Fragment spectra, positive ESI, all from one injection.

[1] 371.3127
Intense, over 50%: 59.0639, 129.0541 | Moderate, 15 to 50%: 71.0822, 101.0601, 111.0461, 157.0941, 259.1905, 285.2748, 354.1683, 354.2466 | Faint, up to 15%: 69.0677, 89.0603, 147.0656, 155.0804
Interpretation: Small ions: 101.0601 C5H9O2+, 89.0603 C4H9O2+. No formula scored well. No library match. tR 5.1 min.

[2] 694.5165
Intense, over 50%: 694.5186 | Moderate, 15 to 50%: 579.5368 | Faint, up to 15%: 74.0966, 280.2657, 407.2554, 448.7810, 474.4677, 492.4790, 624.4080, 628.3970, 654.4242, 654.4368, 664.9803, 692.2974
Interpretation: Candidate ion formulas, none certain: C40H73NO6P+ (52% of fragment height). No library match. tR 5.1 min.

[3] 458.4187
Intense, over 50%: 458.4205 [C27H56NO4+ precursor] | Faint, up to 15%: 98.0968 [C6H12N+], 156.1380 [C9H18NO+], 174.1483 [C9H20NO2+], 325.3094 [C21H41O2+], 440.4059
Interpretation: Best ion formula, uncertain: C27H56NO4+. A better scan would help confirm this. Confidence 0.69. tR 5.2 min.

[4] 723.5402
Intense, over 50%: 723.5396 [C39H77N2NaO6P+ precursor] | Moderate, 15 to 50%: 540.4745, 664.4675 [C36H68NNaO6P+ (C3H9N lost)] | Faint, up to 15%: 146.9811, 500.4842, 518.4927, 721.2307
Interpretation: A weak lead: SM 34:2;O2, C39H77N2O6P, [M+Na]+. Confidence 0.55. tR 5.2 min.

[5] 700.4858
Intense, over 50%: 700.4857 [C36H72NNaO8P+ precursor] | Faint, up to 15%: 146.9799, 184.0733, 495.4389, 517.4216 [C31H58NaO4+], 541.4810 [C33H65O5+], 641.4191, 683.4009, 683.5327
Interpretation: A weak lead: PC 28:0, C36H72NO8P, [M+Na]+. Confidence 0.64. tR 5.2 min.

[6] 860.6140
Intense, over 50%: 518.4938 [C34H64NO2+], 842.5980 [C46H84NO12+ (H2O lost)], 860.6048 [C46H86NO13+ precursor] | Moderate, 15 to 50%: 262.2527 [C18H32N+] | Faint, up to 15%: 184.0739, 280.2627, 500.4826 [C34H62NO+], 502.4969, 536.5029 [C34H66NO3+], 680.5510, 800.5159, 802.5416, 802.5919, 815.4495
Interpretation: A weak lead: Hex2Cer 34:2;O2, C46H85NO13, [M+H]+. Confidence 0.82. tR 5.3 min.

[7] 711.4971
Intense, over 50%: 528.4745, 652.4664 [C41H64O6+•] | Moderate, 15 to 50%: 59.0630
Interpretation: Best ion formula, uncertain: C42H67N2O7+. Another ion of the same compound would help confirm this. Confidence 0.58. tR 5.4 min.

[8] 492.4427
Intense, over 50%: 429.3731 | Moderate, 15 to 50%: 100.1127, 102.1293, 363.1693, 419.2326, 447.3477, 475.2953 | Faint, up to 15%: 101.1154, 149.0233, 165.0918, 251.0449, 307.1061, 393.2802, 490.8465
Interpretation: Best ion formula, uncertain: C31H58NO3+. A better scan would help confirm this. tR 5.4 min.

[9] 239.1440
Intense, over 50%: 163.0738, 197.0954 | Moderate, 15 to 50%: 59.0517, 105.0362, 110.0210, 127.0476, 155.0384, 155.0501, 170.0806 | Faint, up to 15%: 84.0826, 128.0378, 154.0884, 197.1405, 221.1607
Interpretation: No formula scored well. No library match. tR 5.5 min.

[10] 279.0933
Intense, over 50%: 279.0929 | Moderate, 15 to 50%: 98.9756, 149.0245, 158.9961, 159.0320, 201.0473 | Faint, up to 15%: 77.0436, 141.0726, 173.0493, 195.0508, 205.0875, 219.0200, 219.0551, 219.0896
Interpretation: Ion formula C18H16OP+; adduct and structure open. tR 5.5 min.

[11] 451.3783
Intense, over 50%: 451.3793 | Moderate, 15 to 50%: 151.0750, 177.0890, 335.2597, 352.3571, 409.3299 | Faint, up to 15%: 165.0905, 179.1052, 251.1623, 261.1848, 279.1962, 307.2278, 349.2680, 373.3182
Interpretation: Best ion formula, uncertain: C28H51O4+. tR 5.5 min.

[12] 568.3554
Intense, over 50%: 439.2040 [C26H32O4P+], 551.3295 [C34H48O4P+ (NH3 lost)] | Moderate, 15 to 50%: 495.2668 [C30H40O4P+ (C4H11N lost)] | Faint, up to 15%: 327.0774 [C18H16O4P+], 383.1413 [C22H24O4P+], 568.3561 [C34H51NO4P+ precursor]
Interpretation: C34H51NO4P+; most likely C34H47O4P as [M+NH4]+. No structure assigned. Confidence 0.90. tR 5.6 min.
Candidates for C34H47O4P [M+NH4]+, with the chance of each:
- bis(2,4-ditert-butylphenyl) phenyl phosphate, CC(C)(C)c1ccc(OP(=O)(Oc2ccccc2)Oc2ccc(C(C)(C)C)cc2C(C)(C)C)c(C(C)(C)C)c1 (22%)
- CC(C)(C)c1ccc(OP(=O)(Oc2ccc(C(C)(C)C)cc2)Oc2ccc(C(C)(C)C)cc2C(C)(C)C)cc1 (in silico) (12%)
- other (66%)

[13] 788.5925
Intense, over 50%: 730.5370 [C40H77NO8P+ (C2H6N2 lost)] | Moderate, 15 to 50%: 184.0737 [C5H15NO4P+], 788.5886 [C42H83N3O8P+ precursor]
Interpretation: Best ion formula, uncertain: C42H83N3O8P+. Confidence 0.58. tR 5.6 min.
Candidates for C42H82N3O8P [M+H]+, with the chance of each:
- CCCCCCCCCCCCCCCC(=O)OCC(COP(=O)([O-])OCC[N+](C)(C)C)OC(=O)CCCCCCCCCCCCC1(CCCC)N=N1 (14%)
- CCCCCCCCCCCCCCCCCC(=O)OCC(COP(=O)([O-])OCC[N+](C)(C)C)OC(=O)CCCCCCCCCCC1(CCCC)N=N1 (5%)
- CCCCCCCCCCCCCCCCCC(=O)OCC(COP(=O)([O-])OCC[N+](C)(C)C)OC(=O)CCCCC1(CCCCCCCCCC)N=N1 (3%)
- other (78%)

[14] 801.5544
Intense, over 50%: 219.1742 [C15H23O+], 801.5500 [C48H73N4O6+ precursor] | Moderate, 15 to 50%: 784.5234 [C48H70N3O6+ (NH3 lost)] | Faint, up to 15%: 163.1120, 203.1435 [C14H19O+], 219.7944, 220.0286, 220.1449 [C12H18N3O+], 560.2752, 566.3576, 616.3373, 672.4012, 728.4623 [C44H62N3O6+ (C4H11N lost)], 798.9941
Interpretation: [M+NH4]+ of C48H69N3O6; best candidate, uncertain: Irganox 3114, CC(C)(C)c1cc(Cn2c(=O)n(Cc3cc(C(C)(C)C)c(O)c(C(C)(C)C)c3)c(=O)n(Cc3cc(C(C)(C)C)c(O)c(C(C)(C)C)c3)c2=O)cc(C(C)(C)C)c1O. Confidence 0.66. tR 5.6 min.
Candidates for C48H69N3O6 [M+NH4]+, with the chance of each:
- Irganox 3114, CC(C)(C)c1cc(Cn2c(=O)n(Cc3cc(C(C)(C)C)c(O)c(C(C)(C)C)c3)c(=O)n(Cc3cc(C(C)(C)C)c(O)c(C(C)(C)C)c3)c2=O)cc(C(C)(C)C)c1O (66%)
- other (34%)

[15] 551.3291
Intense, over 50%: 439.2045 [C26H32O4P+], 495.2694, 551.3301 [C34H48O4P+ precursor] | Moderate, 15 to 50%: 327.0759, 383.1404 [C22H24O4P+] | Faint, up to 15%: 251.0415
Interpretation: [M+H]+ of C34H47O4P; best candidate, uncertain: bis(2,4-ditert-butylphenyl) phenyl phosphate, CC(C)(C)c1ccc(OP(=O)(Oc2ccccc2)Oc2ccc(C(C)(C)C)cc2C(C)(C)C)c(C(C)(C)C)c1. Confidence 0.55. tR 5.6 min.
Candidates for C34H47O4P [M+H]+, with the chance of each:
- bis(2,4-ditert-butylphenyl) phenyl phosphate, CC(C)(C)c1ccc(OP(=O)(Oc2ccccc2)Oc2ccc(C(C)(C)C)cc2C(C)(C)C)c(C(C)(C)C)c1 (55%)
- other (45%)

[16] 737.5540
Intense, over 50%: 737.5563 [C40H79N2NaO6P+ precursor] | Moderate, 15 to 50%: 554.4874, 678.4824 [C37H70NNaO6P+ (C3H9N lost)] | Faint, up to 15%: 596.4730
Interpretation: Probably SM 35:2;O2, C40H79N2O6P, as [M+Na]+. Confidence 0.80. tR 5.6 min.

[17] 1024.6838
Intense, over 50%: 520.5074, 1006.6653 [C52H96NO17+ (H2O lost)], 1024.6790 [C52H98NO18+ precursor] | Faint, up to 15%: 252.2655, 264.2681 [C18H34N+], 282.2785, 490.4957, 502.4986 [C34H64NO+], 538.5169, 682.5589 [C40H76NO7+], 700.5709, 844.6103, 862.6204 [C46H88NO13+]
Interpretation: Tentatively iGb3Cer d18:1/16:0, CCCCCCCCCCCCCC=CC(O)C(COC1OC(CO)C(OC2OC(CO)C(O)C(OC3OC(CO)C(O)C(O)C3O)C2O)C(O)C1O)NC(=O)CCCCCCCCCCCCCCC or a related isomer (C52H97NO18, [M+H]+). Likely class: Sphingolipids. Confidence 0.53. tR 5.6 min.
Candidates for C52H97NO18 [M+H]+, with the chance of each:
- CCCCCCCCCCCCCC=CC(O)C(COC1OC(CO)C(OC2OC(CO)C(OC3OC(CO)C(O)C(O)C3O)C(O)C2O)C(O)C1O)NC(=O)CCCCCCCCCCCCCCC (27%)
- iGb3Cer d18:1/16:0, CCCCCCCCCCCCCC=CC(O)C(COC1OC(CO)C(OC2OC(CO)C(O)C(OC3OC(CO)C(O)C(O)C3O)C2O)C(O)C1O)NC(=O)CCCCCCCCCCCCCCC (7%)
- CCCCCCCCCCCCCC=CC(O)C(COC1OC(COC2OC(COC3OC(CO)C(O)C(O)C3O)C(O)C(O)C2O)C(O)C(O)C1O)NC(=O)CCCCCCCCCCCCCCC (4%)
- other (62%)

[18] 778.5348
Intense, over 50%: 778.5370 [C42H78NNaO8P+ precursor] | Faint, up to 15%: 146.9820 [C2H5NaO4P+], 184.0738, 573.4899, 595.4687, 719.4611 [C39H69NaO8P+ (C3H9N lost)], 776.0530
Interpretation: Best ion formula, uncertain: C42H78NNaO8P+. Confidence 0.51. tR 5.7 min.

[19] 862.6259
Intense, over 50%: 520.5085 [C34H66NO2+], 844.6113 [C46H86NO12+ (H2O lost)], 862.6229 [C46H88NO13+ precursor] | Moderate, 15 to 50%: 264.2678 [C18H34N+] | Faint, up to 15%: 252.2713, 282.2766, 490.5005, 502.5000 [C34H64NO+], 504.5100, 538.5200 [C34H68NO3+], 677.5491, 682.5588 [C40H76NO7+], 802.5497, 804.5555
Interpretation: A weak lead: Hex2Cer 34:1;O2, C46H87NO13, [M+H]+. Confidence 0.67. tR 5.9 min.

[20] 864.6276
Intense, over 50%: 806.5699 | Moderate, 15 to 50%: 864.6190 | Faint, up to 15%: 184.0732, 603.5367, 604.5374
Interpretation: Best ion formula, uncertain: C46H88NO13+. What was isolated is the M+2 isotope of that ion. tR 5.9 min.

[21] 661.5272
Intense, over 50%: 520.5077 [C34H66NO2+], 661.5273 [C36H74N2O6P+ precursor] | Moderate, 15 to 50%: 502.4983 [C34H64NO+] | Faint, up to 15%: 264.2689 [C18H34N+], 280.2653, 600.4701, 643.5175 [C36H72N2O5P+ (H2O lost)]
Interpretation: Probably PE-Cer 34:1;O2, C36H73N2O6P, as [M+H]+. Confidence 0.73. tR 5.9 min.

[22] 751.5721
Intense, over 50%: 751.5715 [C41H81N2NaO6P+ precursor] | Moderate, 15 to 50%: 568.5063, 692.4992 [C38H72NNaO6P+ (C3H9N lost)] | Faint, up to 15%: 546.5219
Interpretation: C41H81N2NaO6P+; most likely C41H81N2O6P as [M+Na]+. No structure assigned. Confidence 0.90. tR 6.0 min.

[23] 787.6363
Intense, over 50%: 729.5916 [C41H82N2O6P+ (C3H6O lost)] | Moderate, 15 to 50%: 184.0738 [C5H15NO4P+] | Faint, up to 15%: 185.0760, 186.0784, 478.3295, 668.4827, 711.5721, 727.5719 [C41H80N2O6P+ (C3H8O lost)], 728.4664, 744.4642, 769.5720, 770.5566, 782.5694, 785.0305
Interpretation: A weak lead: SM 39:2;O3, C44H87N2O7P, [M+H]+. A better scan would help confirm this. Confidence 0.68. tR 6.0 min.

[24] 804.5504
Intense, over 50%: 804.5521 [C44H80NNaO8P+ precursor] | Faint, up to 15%: 146.9820 [C2H5NaO4P+], 184.0728, 599.5049 [C39H67O4+], 621.4845, 745.4771 [C41H71NaO8P+ (C3H9N lost)]
Interpretation: C44H80NNaO8P+; most likely C44H80NO8P as [M+Na]+. No structure assigned. Confidence 0.74. tR 6.0 min.

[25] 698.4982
Intense, over 50%: 681.4705 [C42H65O7+ (NH3 lost)] | Moderate, 15 to 50%: 119.0861 [C9H11+], 698.4993 [C42H68NO7+ precursor] | Faint, up to 15%: 413.3256, 547.3949, 557.4952, 561.3741
Interpretation: Best ion formula, uncertain: C42H68NO7+. Confidence 0.58. tR 6.1 min.
Candidates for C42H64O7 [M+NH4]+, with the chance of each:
- CCCCCCCCCCCCCCCCCC(=O)OCC(O)C1OC(c2ccc(C)c(C)c2)OC2COC(c3ccc(C)c(C)c3)OC21 (14%)
- other (86%)

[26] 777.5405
Intense, over 50%: 777.5402 [C40H78N2O10P+ precursor] | Faint, up to 15%: 184.0721 [C9H12O4+•], 419.2584 [C28H35O3+], 443.2565 [C23H40O6P+], 478.3296 [C24H49NO6P+], 502.3282 [C26H49NO6P+], 521.2932, 575.5004, 576.5059, 637.4171 [C31H62N2O9P+], 649.4235 [C37H62O7P+], 664.2619, 737.4481, 758.5752
Interpretation: A weak lead: PS 34:2, C40H74NO10P, [M+NH4]+. A better scan would help confirm this. Confidence 0.68. tR 6.2 min.

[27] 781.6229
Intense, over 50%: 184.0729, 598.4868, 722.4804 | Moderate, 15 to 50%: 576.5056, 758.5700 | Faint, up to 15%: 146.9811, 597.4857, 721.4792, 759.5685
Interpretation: Ion formula C45H86N2O6P+; adduct and structure open. tR 6.2 min.

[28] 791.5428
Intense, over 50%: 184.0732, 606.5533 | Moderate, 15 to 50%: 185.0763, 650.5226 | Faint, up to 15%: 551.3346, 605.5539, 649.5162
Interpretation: Best ion formula, uncertain: C45H77NO8P+. What was isolated is the M+1 isotope of that ion. tR 6.4 min.

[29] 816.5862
Intense, over 50%: 816.5895 [C48H83NO7P+ precursor] | Moderate, 15 to 50%: 184.0728 [C5H15NO4P+] | Faint, up to 15%: 550.3258, 631.5658 [C41H75O4+], 758.5684
Interpretation: C48H83NO7P+; most likely C48H82NO7P as [M+H]+. No structure assigned. Confidence 0.82. tR 6.5 min.

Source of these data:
Run type: pooled QC
Method: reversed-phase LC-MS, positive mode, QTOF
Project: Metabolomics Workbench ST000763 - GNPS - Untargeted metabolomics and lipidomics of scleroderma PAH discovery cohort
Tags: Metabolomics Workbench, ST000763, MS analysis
